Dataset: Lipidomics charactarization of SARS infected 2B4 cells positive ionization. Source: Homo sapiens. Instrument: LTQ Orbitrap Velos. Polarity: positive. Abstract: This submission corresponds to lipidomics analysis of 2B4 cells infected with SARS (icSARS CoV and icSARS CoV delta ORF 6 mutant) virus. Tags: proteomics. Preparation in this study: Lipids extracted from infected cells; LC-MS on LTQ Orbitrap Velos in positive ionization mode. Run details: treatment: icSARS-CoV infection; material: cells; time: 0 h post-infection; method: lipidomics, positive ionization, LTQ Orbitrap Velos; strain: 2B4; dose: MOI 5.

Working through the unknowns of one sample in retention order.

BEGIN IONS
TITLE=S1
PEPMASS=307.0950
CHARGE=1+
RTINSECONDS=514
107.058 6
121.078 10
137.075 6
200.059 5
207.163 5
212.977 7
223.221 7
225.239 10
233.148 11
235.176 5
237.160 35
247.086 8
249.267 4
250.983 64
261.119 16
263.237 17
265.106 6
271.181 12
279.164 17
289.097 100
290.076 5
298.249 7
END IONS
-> Ion formula probably C19H15O4+. This scan alone may not settle the call. Some main peaks are unassigned, so the spectrum may be mixed.

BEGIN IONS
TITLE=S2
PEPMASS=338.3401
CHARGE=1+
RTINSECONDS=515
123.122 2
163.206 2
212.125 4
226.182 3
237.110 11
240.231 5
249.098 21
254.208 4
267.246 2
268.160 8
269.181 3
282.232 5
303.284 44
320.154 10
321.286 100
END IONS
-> Composition C22H44NO+; not identified further. This scan alone may not settle the call. Some main peaks are unassigned, so the spectrum may be mixed.

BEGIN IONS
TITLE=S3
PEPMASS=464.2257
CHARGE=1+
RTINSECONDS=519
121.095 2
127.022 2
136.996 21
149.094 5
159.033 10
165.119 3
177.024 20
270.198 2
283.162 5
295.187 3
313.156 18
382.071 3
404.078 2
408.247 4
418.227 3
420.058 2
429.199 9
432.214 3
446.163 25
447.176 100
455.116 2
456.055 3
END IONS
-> Ion formula probably C24H34NO8+. This scan alone may not settle the call. Some main peaks are unassigned, so the spectrum may be mixed.

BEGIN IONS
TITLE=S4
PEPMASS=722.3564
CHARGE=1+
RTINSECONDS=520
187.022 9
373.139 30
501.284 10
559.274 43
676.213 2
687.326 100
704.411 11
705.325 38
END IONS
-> Ion formula probably C33H56NO16+. This scan alone may not settle the call.

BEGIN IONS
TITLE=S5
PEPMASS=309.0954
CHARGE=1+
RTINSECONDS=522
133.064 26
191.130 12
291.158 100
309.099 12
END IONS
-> Ion formula probably C15H17O7+. This scan alone may not settle the call.

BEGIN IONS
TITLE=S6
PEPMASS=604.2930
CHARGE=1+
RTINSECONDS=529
265.187 3
273.045 2
375.149 3
413.264 2
467.162 4
469.247 8
485.177 11
487.231 4 C27H35O8+
513.192 63
525.371 5
531.173 16
543.274 8
569.254 100 C28H41O12+ (H2O + NH3 lost)
586.402 8
587.270 51 C28H43O13+ (NH3 lost)
END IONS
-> Ion formula probably C28H46NO13+. Estimated probability 0.55.

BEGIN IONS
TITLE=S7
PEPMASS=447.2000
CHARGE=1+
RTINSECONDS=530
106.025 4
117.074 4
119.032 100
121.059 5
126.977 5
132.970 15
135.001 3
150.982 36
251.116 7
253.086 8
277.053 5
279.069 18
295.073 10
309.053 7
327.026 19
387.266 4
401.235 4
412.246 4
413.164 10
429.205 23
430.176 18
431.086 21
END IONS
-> Ion formula probably C25H27N4O4+.

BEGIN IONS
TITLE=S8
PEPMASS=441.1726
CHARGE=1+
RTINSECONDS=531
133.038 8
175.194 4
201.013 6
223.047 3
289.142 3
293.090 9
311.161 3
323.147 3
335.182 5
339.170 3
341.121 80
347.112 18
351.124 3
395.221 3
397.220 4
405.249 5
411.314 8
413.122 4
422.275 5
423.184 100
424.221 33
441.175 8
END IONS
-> Ion formula probably C21H29O10+. This scan alone may not settle the call. Some main peaks are unassigned, so the spectrum may be mixed.

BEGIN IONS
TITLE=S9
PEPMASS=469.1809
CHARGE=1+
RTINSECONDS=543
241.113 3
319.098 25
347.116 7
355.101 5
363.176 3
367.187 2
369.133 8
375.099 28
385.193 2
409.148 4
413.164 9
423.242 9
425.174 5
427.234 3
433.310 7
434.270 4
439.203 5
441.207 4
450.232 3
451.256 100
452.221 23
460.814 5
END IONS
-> Ion formula probably C24H30NaO8+. This scan alone may not settle the call. Some main peaks are unassigned, so the spectrum may be mixed.

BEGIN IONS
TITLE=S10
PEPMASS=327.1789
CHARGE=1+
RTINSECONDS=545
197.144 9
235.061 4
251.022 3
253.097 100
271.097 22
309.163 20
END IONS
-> Ion formula probably C17H27O6+. This scan alone may not settle the call. Some main peaks are unassigned, so the spectrum may be mixed.

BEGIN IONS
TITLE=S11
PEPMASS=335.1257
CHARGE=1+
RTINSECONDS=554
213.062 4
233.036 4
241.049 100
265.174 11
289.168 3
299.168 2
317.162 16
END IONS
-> Tentative formulas, best first: C21H19O4+, score 0.30. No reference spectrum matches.

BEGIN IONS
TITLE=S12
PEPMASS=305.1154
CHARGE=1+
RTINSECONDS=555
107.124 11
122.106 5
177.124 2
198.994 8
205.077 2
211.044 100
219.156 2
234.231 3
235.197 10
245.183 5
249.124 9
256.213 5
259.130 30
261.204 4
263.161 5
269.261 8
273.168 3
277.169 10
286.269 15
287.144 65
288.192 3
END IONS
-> Ion formula probably C20H17O3+. This scan alone may not settle the call. Some main peaks are unassigned, so the spectrum may be mixed.

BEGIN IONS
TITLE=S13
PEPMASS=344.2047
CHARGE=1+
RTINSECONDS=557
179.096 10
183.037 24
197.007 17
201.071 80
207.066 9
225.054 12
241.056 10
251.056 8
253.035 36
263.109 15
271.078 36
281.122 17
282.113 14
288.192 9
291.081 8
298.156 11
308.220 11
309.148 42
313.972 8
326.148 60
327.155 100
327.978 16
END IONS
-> Ion formula probably C17H30NO6+. This scan alone may not settle the call. Some main peaks are unassigned, so the spectrum may be mixed.

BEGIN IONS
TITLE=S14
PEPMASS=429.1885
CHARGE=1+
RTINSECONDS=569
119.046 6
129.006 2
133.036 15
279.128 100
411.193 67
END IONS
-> Ion formula probably C24H29O7+. This scan alone may not settle the call. Some main peaks are unassigned, so the spectrum may be mixed.

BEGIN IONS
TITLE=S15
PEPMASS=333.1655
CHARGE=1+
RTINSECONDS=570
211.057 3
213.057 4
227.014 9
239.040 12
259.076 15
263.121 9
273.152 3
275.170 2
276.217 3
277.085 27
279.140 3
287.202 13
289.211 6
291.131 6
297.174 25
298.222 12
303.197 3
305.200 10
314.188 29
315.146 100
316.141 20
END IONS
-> Ion formula probably C17H26NaO5+. This scan alone may not settle the call. Some main peaks are unassigned, so the spectrum may be mixed.

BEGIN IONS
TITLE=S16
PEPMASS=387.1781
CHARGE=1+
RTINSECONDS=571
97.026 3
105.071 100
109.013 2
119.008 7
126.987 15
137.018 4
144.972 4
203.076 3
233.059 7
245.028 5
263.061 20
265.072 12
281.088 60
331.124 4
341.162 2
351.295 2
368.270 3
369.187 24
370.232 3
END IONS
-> Ion formula probably C22H27O6+. This scan alone may not settle the call. Some main peaks are unassigned, so the spectrum may be mixed.

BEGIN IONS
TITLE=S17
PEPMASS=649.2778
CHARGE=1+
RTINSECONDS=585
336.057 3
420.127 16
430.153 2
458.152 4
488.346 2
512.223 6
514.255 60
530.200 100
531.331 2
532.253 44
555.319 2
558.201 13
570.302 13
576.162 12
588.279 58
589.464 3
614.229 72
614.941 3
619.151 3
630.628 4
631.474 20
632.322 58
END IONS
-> Tentative formulas, best first: C36H40F3N4O2S+, score 0.20. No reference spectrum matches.

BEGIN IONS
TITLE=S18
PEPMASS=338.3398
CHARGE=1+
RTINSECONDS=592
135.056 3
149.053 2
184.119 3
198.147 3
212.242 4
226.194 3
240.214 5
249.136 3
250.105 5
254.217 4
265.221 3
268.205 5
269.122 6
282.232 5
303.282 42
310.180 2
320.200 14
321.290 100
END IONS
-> Composition C22H44NO+; not identified further. This scan alone may not settle the call. Some main peaks are unassigned, so the spectrum may be mixed.

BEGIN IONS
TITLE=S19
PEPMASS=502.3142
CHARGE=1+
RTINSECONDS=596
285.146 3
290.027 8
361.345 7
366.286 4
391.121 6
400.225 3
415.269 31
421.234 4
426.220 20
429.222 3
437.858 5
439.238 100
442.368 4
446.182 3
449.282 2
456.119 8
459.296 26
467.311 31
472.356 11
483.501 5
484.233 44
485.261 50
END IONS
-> Composition C29H44NO6+; not identified further. This scan alone may not settle the call.

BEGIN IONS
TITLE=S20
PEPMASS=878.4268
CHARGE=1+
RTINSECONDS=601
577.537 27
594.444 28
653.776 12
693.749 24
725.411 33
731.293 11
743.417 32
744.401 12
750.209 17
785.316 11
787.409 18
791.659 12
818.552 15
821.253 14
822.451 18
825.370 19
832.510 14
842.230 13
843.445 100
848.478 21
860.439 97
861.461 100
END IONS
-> Ion formula probably C48H64NO14+. Another ion of the same compound would help confirm this. Some main peaks are unassigned, so the spectrum may be mixed.

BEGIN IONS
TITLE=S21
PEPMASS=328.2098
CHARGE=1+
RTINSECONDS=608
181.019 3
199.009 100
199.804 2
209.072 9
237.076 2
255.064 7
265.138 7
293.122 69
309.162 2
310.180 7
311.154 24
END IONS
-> Ion formula probably C17H30NO5+. This scan alone may not settle the call. Some main peaks are unassigned, so the spectrum may be mixed.

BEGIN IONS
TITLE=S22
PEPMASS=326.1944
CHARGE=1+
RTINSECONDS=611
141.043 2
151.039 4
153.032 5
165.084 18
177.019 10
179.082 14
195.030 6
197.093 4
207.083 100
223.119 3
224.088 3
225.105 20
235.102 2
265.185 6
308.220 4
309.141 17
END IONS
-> Composition C17H28NO5+; not identified further. This scan alone may not settle the call. Some main peaks are unassigned, so the spectrum may be mixed.
